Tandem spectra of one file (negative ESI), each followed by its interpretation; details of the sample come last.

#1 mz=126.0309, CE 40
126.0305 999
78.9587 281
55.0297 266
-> C4H4N3O2-; most likely C4H5N3O2 as [M-H]-. No structure assigned. Retention time: 11.4 min.

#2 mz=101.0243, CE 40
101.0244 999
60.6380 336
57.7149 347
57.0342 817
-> Ion formula C4H5O3-; adduct and structure open. This scan alone may not settle the call. The spectrum may be mixed. Retention time: 11.5 min.
Peaks:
- 101.0244 C4H5O3- (precursor)
- 57.0342 C3H5O- (CO2 lost)

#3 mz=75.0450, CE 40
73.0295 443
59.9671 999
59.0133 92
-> C3H7O2-; most likely C3H8O2 as [M-H]-. No structure assigned. The spectrum may be mixed. Retention time: 11.4 min.

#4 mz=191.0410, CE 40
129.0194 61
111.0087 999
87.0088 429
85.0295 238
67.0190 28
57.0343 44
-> No confident formula. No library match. The spectrum may be mixed. Retention time: 11.4 min.

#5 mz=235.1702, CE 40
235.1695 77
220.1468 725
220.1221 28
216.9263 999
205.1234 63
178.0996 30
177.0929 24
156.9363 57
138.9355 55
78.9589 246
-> C15H23O2-; most likely C15H24O2 as [M-H]-. No structure assigned. Some main peaks are unassigned, so the spectrum may be mixed. The spectrum may be mixed. Retention time: 11.3 min.

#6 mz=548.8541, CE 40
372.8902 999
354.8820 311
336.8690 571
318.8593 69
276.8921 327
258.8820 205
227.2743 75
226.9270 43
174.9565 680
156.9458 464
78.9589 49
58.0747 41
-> Likely inorganic or metal-containing ion. Retention time: 11.4 min.

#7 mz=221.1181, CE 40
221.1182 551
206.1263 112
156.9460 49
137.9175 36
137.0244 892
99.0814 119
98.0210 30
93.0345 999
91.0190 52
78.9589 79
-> [M-H]- of C13H18O3; a weak lead is Hexyl salicylate, CCCCCCOC(=O)c1ccccc1O or something close to it. Class: Benzene and substituted derivatives. Retention time: 11.4 min.
Peaks:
- 221.1182 C13H17O3- (precursor)
- 137.0244 C7H5O3- (C6H12 lost)
- 99.0814 C6H11O- (C7H6O2 lost)
- 93.0345 C6H5O- (C7H12O2 lost)
Possible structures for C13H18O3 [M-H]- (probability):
- 39% Hexyl salicylate, CCCCCCOC(=O)c1ccccc1O
- 61% none of these

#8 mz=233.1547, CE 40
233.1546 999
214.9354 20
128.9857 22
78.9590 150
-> Ion formula probably C15H21O2-. Retention time: 11.5 min.

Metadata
Acquired on: Thermo Q Exactive HF-X Orbitrap
Sample: run type: pooled QC; method: data-dependent MS/MS, negative mode; material: Brain; chromatography: HILIC; SeQuant ZIC- pHILIC (150 x 2.1mm,5um)
Title: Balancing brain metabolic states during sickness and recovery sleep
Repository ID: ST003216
